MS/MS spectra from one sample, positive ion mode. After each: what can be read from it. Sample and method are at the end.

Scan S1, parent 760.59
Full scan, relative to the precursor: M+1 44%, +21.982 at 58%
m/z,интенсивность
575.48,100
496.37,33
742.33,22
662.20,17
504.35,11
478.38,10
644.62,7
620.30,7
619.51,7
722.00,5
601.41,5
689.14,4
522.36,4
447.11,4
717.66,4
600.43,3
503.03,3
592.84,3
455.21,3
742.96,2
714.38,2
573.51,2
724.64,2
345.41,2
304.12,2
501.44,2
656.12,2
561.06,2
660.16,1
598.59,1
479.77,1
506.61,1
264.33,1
Tentative composition C42H83NO8P+. RT 2274 s. Collision energy 35.

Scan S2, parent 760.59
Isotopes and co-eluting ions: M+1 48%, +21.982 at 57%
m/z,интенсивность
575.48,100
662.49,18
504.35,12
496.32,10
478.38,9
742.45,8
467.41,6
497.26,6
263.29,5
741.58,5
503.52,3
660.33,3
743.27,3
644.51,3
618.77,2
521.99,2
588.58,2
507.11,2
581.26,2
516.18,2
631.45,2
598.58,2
Tentative composition C42H83NO8P+. A better scan would help confirm this. RT 2275 s. Collision energy 35.

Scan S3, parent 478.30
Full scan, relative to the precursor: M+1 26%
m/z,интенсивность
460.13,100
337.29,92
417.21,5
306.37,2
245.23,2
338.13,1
Tentative composition C23H45NO7P+. A better scan would help confirm this. RT 2266 s. Collision energy 35.

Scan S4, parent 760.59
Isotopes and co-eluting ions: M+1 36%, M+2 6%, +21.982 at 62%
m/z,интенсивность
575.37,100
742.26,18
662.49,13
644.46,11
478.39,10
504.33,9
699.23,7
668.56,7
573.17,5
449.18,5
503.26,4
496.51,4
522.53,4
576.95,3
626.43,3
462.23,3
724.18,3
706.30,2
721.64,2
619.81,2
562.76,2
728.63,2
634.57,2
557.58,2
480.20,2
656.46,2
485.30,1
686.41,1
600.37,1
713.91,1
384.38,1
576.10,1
A weak lead: PC 34:1, C42H83NO8P, [M]+. RT 2299 s. Collision energy 35.

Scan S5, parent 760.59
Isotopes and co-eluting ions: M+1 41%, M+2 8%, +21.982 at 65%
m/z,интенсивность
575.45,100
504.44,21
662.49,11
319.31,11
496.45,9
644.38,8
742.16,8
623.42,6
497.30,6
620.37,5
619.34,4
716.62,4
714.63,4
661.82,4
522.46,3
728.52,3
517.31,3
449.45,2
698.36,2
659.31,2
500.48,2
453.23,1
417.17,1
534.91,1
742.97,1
Tentative composition C42H83NO8P+. RT 2304 s. Collision energy 35.

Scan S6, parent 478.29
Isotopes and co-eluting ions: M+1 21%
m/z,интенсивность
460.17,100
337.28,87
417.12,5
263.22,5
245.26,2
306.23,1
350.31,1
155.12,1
Tentative composition C23H45NO7P+. A better scan would help confirm this. RT 2267 s. Collision energy 35.

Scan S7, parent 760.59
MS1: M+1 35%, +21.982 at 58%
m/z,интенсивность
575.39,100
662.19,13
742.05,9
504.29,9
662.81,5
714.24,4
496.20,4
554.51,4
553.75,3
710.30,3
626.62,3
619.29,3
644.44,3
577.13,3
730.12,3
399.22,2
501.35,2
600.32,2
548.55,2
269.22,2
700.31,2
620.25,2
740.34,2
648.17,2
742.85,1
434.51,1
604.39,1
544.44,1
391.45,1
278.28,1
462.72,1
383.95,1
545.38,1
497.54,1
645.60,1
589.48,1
Tentative composition C42H83NO8P+. RT 2293 s. Collision energy 35.

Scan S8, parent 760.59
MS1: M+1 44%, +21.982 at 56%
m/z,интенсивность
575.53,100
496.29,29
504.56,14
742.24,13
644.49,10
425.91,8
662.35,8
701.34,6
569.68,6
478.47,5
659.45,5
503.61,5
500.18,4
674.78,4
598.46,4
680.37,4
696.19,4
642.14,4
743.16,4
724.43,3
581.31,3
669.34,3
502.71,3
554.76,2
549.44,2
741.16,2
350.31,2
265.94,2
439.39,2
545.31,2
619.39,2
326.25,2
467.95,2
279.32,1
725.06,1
Tentative composition C42H83NO8P+. RT 2278 s. Collision energy 35.

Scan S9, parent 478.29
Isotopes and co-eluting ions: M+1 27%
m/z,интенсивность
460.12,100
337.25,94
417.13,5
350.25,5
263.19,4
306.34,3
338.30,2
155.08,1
Tentative composition C23H45NO7P+. A better scan would help confirm this. RT 2275 s. Collision energy 35.

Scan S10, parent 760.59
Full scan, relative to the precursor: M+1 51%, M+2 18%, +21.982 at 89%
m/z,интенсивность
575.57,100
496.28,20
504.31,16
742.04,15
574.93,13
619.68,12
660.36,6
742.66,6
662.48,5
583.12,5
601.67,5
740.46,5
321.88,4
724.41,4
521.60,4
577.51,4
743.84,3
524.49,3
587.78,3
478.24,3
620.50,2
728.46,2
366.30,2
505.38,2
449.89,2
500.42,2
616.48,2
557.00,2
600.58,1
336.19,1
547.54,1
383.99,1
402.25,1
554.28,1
A weak lead: PC 34:1, C42H83NO8P, [M]+. RT 2272 s. Collision energy 35.

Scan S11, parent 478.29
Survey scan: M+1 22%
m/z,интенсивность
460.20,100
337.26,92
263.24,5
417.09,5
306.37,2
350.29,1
Tentative composition C23H45NO7P+. A better scan would help confirm this. RT 2273 s. Collision energy 35.

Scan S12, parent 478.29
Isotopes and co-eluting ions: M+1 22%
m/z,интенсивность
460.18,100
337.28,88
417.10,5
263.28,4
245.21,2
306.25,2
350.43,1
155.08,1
Tentative composition C23H45NO7P+. A better scan would help confirm this. RT 2271 s. Collision energy 35.

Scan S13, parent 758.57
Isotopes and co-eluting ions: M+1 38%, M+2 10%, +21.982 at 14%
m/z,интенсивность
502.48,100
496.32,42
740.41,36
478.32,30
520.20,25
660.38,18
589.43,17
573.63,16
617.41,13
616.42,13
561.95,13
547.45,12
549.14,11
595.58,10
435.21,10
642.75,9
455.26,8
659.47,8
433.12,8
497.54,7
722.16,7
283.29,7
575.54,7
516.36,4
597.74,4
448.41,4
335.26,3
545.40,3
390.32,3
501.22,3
[M+H]+ of C42H80NO8P; a weak lead is CCCCCCCCC=CCCCCCCCC(=O)OCC(COP(=O)(O)OCCNC)OC(=O)CCCCCCCC=CCCCCCCCC or something close to it. RT 2314 s. Collision energy 35.

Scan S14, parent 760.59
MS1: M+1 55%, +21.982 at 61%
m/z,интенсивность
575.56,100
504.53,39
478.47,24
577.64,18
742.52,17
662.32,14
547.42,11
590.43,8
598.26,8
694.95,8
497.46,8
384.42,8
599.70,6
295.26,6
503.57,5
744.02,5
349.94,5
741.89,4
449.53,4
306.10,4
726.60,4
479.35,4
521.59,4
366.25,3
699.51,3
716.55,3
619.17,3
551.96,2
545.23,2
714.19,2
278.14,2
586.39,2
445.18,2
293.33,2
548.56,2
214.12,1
Tentative composition C42H83NO8P+. A better scan would help confirm this. RT 2268 s. Collision energy 35.

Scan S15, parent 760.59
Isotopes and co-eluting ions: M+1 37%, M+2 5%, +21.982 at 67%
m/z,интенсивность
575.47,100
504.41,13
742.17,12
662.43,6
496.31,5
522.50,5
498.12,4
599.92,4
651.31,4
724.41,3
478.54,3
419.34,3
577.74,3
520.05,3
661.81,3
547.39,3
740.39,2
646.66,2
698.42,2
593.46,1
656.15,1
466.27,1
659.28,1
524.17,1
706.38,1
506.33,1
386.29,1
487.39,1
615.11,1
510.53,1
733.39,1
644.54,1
Tentative composition C42H83NO8P+. RT 2270 s. Collision energy 35.

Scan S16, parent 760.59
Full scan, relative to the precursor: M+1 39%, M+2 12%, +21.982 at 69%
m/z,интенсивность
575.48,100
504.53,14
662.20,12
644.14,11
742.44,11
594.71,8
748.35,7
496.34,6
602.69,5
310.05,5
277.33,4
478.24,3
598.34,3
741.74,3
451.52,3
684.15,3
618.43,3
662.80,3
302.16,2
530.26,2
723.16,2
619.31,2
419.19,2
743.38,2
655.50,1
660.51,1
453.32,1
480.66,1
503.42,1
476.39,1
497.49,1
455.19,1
Tentative composition C42H83NO8P+. RT 2315 s. Collision energy 35.

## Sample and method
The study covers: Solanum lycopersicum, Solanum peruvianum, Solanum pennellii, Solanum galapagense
Mass spectrometer: LTQ-FT (Thermo Fisher Scientific)
Sample metadata: tissue: fruit; organism: Solanum lycopersicum; cultivar: Micro-Tom
Dataset: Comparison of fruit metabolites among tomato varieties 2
